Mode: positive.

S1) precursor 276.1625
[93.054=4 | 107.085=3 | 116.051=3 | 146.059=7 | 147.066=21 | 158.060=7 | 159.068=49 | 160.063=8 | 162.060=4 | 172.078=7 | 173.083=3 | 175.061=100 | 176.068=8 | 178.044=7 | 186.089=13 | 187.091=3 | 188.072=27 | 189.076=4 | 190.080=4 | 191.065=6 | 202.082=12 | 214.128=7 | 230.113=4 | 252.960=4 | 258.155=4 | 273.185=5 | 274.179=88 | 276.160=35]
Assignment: Best ion formula, uncertain: C16H22NO3+. A better scan would help confirm this. Retention time: 4.1 min.
Assigned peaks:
276.160: C16H22NO3+ precursor
188.072: C11H10NO2+
172.078: C11H10NO+
158.060: C10H8NO+
146.059: C9H8NO+
93.054: C3H9O3+

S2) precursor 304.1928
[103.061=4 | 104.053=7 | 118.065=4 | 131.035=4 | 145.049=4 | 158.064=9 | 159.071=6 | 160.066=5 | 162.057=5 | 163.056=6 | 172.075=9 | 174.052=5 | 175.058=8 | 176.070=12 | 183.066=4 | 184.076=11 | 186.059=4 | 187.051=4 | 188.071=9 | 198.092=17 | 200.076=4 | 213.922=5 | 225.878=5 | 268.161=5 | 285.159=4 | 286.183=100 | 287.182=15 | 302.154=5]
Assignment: Best ion formula, uncertain: C18H26NO3+. A better scan would help confirm this. Retention time: 3.9 min.
Assigned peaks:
286.183: C18H24NO2+
188.071: C11H10NO2+
176.070: C10H10NO2+
172.075: C11H10NO+
163.056: C13H7+
118.065: C8H8N+

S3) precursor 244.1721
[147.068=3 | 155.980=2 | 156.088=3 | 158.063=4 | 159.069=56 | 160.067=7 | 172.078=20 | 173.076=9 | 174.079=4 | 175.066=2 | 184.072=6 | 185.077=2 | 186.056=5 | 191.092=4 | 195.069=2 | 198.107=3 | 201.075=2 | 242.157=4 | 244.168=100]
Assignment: Likely formula C16H21NO ([M+H]+, ion C16H22NO+). A better scan would help confirm this. Retention time: 3.9 min.

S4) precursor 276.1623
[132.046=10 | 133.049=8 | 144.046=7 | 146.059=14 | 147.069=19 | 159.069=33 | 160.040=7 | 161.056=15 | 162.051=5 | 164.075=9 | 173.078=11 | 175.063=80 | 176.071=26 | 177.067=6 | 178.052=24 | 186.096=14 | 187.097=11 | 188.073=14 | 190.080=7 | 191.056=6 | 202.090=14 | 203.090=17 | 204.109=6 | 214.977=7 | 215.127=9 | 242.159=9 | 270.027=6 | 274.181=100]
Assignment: The ion is C16H22NO3+. A better scan would help confirm this. Retention time: 4.1 min.

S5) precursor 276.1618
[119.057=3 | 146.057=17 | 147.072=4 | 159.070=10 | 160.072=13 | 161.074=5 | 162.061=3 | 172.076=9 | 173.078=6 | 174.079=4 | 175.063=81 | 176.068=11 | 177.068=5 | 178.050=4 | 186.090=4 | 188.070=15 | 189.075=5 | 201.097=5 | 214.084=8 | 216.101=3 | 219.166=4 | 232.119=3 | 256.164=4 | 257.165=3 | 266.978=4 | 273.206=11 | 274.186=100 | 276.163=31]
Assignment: Likely formula C16H21NO3 ([M+H]+, ion C16H22NO3+). Much of the strong signal is not assigned to this ion. Retention time: 4.3 min.

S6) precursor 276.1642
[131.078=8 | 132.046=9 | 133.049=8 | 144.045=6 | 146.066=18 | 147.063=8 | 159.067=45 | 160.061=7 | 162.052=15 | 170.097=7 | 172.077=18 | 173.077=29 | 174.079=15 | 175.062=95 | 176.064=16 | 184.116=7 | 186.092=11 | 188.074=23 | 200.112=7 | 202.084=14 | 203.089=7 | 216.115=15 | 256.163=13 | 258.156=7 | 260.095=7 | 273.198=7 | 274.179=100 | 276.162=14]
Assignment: Likely calcium adduct ion: CaC15H26NO+. A better scan would help confirm this. Retention time: 4.0 min.

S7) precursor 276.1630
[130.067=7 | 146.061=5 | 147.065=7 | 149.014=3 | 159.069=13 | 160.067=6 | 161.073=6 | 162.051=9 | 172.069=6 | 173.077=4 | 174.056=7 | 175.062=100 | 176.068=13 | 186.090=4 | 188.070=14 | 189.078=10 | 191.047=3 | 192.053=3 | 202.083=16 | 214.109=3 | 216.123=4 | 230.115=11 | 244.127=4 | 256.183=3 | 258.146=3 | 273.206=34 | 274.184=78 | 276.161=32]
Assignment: The ion is C16H22NO3+. A better scan would help confirm this. Retention time: 4.3 min.

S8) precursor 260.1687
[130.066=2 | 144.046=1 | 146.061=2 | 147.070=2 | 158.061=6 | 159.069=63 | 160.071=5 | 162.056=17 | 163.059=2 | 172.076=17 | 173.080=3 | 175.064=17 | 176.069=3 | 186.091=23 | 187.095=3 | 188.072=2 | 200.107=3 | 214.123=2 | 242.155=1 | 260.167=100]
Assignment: Likely calcium adduct ion: CaC15H26N+. Retention time: 3.9 min.

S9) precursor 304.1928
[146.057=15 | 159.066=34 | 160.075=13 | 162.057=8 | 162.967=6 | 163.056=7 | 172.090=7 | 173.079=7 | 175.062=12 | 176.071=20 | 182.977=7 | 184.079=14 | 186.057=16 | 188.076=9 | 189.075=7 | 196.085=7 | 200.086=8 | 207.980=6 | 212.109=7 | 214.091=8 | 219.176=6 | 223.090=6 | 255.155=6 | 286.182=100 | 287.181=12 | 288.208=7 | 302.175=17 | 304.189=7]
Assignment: Best ion formula, uncertain: C18H26NO3+. A better scan would help confirm this. Retention time: 4.0 min.
Assigned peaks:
304.189: C18H26NO3+ precursor
286.182: C18H24NO2+
219.176: C15H23O+
176.071: C10H10NO2+
162.057: C9H8NO2+
160.075: C10H10NO+

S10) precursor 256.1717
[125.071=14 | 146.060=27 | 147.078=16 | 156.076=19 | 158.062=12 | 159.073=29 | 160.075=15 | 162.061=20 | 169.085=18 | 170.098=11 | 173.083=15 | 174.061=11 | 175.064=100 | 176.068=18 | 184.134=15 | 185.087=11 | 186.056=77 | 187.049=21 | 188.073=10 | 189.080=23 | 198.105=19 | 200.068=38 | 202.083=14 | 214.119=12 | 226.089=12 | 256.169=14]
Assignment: Best ion formula, uncertain: C17H22NO+. A better scan would help confirm this. Much of the strong signal is not assigned to this ion. Retention time: 4.2 min.

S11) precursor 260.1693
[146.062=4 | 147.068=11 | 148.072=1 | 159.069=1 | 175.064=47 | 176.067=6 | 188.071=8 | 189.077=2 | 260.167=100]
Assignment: Likely formula C16H21NO2 ([M+H]+, ion C16H22NO2+). Retention time: 4.2 min.
Assigned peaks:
260.167: C16H22NO2+ precursor
188.071: C11H10NO2+
146.062: C9H8NO+
Structure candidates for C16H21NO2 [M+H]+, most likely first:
2-heptyl-3-hydroxy-4(1H)-Quinolone, CCCCCCCc1nc2ccccc2c(O)c1O, p=25%
something else, p=75%

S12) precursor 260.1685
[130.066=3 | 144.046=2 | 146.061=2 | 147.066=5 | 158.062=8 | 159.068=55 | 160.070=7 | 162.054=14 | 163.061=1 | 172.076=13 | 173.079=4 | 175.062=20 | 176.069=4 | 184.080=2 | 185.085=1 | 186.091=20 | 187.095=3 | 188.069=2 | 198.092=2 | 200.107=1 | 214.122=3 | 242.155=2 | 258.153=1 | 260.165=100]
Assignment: Likely calcium adduct ion: CaC15H26N+. Retention time: 3.9 min.

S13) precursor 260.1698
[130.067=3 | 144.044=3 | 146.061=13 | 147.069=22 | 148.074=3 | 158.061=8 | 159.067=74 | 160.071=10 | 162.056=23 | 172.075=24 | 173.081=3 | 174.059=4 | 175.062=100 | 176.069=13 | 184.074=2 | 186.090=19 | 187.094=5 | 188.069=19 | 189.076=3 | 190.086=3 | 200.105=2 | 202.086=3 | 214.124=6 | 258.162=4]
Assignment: Likely calcium adduct ion: CaC15H26N+. Retention time: 4.0 min.

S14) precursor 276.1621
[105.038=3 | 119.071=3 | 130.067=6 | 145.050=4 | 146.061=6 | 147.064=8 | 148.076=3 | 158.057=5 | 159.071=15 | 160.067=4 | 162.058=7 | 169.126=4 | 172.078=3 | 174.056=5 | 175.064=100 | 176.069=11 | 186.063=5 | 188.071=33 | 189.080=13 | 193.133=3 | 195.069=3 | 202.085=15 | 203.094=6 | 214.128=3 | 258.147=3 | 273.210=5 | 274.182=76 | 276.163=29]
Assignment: Likely formula C16H21NO3 ([M+H]+, ion C16H22NO3+). Retention time: 4.2 min.
Assigned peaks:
202.085: C12H12NO2+
188.071: C11H10NO2+
174.056: C10H8NO2+
146.061: C9H8NO+
130.067: C9H8N+
Structure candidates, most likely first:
2-heptyl-1,3-dihydroxyquinolin-4-one, CCCCCCCc1c(O)c(=O)c2ccccc2n1O as [M+H]+, p=14%
1-hydroxy-2-(7-hydroxyheptyl)quinolin-1-ium-4-ol, OCCCCCCCc1cc(O)c2ccccc2[n+]1O as [M+H]+, p=11%
3-hydroxy-2-(7-hydroxyheptyl)-1H-quinolin-4-one, OCCCCCCCc1nc2ccccc2c(O)c1O as [M+H]+ (in silico), p=11%
something else, p=64%

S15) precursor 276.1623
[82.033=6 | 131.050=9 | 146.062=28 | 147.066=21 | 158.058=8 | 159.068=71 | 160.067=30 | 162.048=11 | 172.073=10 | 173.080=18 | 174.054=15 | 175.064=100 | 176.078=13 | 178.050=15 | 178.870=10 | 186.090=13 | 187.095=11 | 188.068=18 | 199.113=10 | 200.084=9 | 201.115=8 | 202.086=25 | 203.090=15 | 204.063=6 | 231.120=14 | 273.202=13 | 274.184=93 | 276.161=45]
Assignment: Likely formula C16H21NO3 ([M+H]+, ion C16H22NO3+). A better scan would help confirm this. Retention time: 4.1 min.
Assigned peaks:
276.161: C16H22NO3+ precursor
204.063: C11H10NO3+
202.086: C12H12NO2+
199.113: C14H15O+
188.068: C11H10NO2+
186.090: C12H12NO+
178.050: C9H8NO3+
174.054: C10H8NO2+
158.058: C10H8NO+
131.050: C9H7O+

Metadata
Sample origin: Pseudomonas aeruginosa
Instrument: microTOF LC
Study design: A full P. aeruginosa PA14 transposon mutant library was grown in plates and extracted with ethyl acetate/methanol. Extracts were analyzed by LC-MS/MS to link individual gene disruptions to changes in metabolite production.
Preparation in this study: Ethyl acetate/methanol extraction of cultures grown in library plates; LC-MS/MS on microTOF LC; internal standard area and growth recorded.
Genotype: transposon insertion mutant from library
Extract: ethyl acetate/methanol
Strain: PA14
Title: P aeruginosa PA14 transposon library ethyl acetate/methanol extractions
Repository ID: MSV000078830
